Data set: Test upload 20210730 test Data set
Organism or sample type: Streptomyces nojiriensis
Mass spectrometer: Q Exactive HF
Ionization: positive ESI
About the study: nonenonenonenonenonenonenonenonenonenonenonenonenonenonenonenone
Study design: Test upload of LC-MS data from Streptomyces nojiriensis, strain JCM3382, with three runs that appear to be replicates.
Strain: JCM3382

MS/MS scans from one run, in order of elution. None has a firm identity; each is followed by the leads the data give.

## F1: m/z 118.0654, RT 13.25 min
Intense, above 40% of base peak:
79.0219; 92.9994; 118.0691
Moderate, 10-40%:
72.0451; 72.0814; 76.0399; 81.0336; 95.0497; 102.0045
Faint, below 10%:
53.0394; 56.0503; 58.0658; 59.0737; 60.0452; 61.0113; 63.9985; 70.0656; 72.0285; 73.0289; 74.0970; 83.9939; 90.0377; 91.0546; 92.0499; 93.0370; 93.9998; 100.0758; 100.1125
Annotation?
Best ion formula, uncertain: C8H8N+. This ion alone may not settle the call. Much of the strong signal is not assigned to this ion.

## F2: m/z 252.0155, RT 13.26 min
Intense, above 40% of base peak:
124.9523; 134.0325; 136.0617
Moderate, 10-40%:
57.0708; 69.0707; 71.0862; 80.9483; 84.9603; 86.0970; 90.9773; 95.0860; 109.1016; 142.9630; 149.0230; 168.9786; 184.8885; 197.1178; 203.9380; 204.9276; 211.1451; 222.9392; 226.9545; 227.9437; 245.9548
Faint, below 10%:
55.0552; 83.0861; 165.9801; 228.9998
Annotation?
Formula: undetermined. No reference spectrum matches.

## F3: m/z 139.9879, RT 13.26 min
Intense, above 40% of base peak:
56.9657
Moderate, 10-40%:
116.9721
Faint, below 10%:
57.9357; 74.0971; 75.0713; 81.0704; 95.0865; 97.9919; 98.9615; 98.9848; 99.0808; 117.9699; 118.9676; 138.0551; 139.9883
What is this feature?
Likely inorganic or metal-containing ion.

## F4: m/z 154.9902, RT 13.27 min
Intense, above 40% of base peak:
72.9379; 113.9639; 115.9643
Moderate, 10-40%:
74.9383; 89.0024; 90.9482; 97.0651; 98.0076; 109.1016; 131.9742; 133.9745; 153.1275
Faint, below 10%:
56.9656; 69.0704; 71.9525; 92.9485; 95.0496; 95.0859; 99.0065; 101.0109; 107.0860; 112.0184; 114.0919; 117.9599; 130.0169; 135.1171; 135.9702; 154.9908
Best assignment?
Likely inorganic or metal-containing ion.

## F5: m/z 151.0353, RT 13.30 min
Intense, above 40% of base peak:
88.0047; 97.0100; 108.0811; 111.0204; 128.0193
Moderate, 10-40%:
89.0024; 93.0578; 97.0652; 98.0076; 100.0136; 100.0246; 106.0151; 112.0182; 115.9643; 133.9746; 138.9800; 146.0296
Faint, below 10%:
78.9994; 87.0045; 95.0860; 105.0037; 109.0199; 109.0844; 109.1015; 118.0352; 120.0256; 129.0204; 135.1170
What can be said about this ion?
Neutral losses: CH3NO to 106.0151. Formula: undetermined. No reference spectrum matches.

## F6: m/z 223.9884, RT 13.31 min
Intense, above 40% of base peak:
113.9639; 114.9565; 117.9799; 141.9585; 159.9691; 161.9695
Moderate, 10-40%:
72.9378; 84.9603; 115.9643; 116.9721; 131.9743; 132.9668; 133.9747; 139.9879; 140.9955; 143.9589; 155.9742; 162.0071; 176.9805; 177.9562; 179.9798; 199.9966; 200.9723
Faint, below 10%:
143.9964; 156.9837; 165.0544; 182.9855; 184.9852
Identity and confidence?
Likely inorganic or metal-containing ion.

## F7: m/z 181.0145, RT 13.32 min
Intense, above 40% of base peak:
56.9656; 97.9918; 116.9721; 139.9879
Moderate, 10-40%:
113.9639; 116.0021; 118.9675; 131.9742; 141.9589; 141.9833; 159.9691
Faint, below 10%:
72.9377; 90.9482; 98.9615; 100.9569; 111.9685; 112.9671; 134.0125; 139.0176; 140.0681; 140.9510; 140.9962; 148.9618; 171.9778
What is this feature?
Likely inorganic or metal-containing ion.

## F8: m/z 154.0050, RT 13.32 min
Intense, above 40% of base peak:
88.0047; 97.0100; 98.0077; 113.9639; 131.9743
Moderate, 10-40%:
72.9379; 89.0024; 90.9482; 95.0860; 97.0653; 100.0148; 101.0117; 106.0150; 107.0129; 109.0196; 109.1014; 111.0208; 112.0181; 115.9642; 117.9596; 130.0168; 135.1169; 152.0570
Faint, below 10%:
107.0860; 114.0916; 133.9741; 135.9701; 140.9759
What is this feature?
Formula: undetermined. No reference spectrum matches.

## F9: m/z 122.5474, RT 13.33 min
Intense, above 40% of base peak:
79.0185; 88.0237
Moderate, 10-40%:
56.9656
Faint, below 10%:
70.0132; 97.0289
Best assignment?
Formula: undetermined. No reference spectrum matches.

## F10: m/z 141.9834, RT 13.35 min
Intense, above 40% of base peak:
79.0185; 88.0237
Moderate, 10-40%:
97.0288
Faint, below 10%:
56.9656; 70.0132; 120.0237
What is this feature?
Low-mass fragments fit 79.0185 C5H3O+. Formula: undetermined. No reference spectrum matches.

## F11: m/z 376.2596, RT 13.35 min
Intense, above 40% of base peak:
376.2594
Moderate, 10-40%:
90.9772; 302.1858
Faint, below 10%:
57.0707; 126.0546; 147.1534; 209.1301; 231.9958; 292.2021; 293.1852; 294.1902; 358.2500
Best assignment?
Best ion formula, uncertain: C21H34N3O3+.

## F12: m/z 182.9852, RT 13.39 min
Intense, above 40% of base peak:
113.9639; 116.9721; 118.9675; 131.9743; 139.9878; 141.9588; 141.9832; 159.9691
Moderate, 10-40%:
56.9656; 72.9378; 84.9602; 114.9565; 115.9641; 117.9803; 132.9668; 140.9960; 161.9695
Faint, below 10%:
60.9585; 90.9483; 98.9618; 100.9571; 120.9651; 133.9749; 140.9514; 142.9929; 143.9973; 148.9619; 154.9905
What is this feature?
Likely inorganic or metal-containing ion.

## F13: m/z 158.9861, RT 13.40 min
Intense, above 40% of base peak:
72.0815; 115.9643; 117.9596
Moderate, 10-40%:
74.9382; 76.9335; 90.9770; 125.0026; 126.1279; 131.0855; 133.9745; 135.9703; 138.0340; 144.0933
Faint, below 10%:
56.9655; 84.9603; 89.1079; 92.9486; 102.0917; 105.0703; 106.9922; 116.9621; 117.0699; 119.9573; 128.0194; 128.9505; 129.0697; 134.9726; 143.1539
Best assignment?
Formula: undetermined. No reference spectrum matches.

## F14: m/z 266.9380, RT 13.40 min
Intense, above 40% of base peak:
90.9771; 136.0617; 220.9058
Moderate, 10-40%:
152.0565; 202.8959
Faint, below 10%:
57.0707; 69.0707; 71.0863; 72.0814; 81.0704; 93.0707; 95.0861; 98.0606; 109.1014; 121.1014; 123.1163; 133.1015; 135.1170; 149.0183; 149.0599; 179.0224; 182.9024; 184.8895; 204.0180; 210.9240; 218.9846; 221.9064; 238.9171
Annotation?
Formula: undetermined. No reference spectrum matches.

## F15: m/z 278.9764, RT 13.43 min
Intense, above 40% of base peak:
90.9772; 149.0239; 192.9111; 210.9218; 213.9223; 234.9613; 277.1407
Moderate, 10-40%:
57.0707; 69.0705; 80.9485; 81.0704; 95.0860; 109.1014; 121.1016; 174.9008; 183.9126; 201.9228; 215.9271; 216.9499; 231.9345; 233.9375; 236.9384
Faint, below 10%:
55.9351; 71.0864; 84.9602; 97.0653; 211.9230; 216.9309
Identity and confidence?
Likely inorganic or metal-containing ion.

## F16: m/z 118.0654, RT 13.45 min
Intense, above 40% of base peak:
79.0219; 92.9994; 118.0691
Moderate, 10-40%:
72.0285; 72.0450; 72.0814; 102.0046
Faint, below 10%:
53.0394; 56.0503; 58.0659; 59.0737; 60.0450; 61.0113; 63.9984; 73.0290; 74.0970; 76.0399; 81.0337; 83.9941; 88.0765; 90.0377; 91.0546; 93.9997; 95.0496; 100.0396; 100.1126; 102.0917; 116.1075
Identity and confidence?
Best ion formula, uncertain: C8H8N+. This ion alone may not settle the call. Much of the strong signal is not assigned to this ion.

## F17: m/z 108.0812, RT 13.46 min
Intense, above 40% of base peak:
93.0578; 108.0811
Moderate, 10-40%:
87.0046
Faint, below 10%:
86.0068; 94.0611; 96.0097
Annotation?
[M+H]+ of C7H9N; probably N-Methylaniline, CNc1ccccc1 or a near isomer. Likely class: Organonitrogen compounds.
Candidates for C7H9N [M+H]+, with the chance of each: 0.29 N-Methylaniline, CNc1ccccc1; 0.71 none of these
Annotated peaks: 108.0811 C7H10N+ precursor; 93.0578 C6H7N+•

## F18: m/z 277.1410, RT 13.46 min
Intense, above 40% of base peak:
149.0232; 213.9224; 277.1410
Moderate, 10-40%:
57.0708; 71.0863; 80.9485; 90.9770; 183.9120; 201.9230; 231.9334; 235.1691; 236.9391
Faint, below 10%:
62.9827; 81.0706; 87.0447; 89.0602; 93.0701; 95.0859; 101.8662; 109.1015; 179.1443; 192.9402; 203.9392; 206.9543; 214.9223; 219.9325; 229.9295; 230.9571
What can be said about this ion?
Best ion formula, uncertain: C14H22NaO4+. The call may need more than this one scan. Much of the strong signal is not assigned to this ion.

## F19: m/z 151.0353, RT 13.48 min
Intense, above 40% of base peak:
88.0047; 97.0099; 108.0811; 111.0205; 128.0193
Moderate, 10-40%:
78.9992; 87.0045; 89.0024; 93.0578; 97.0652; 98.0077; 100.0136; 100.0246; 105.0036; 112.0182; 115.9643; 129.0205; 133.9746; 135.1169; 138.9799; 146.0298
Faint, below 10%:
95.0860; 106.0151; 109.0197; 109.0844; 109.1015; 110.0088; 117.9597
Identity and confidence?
Formula: undetermined. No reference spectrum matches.
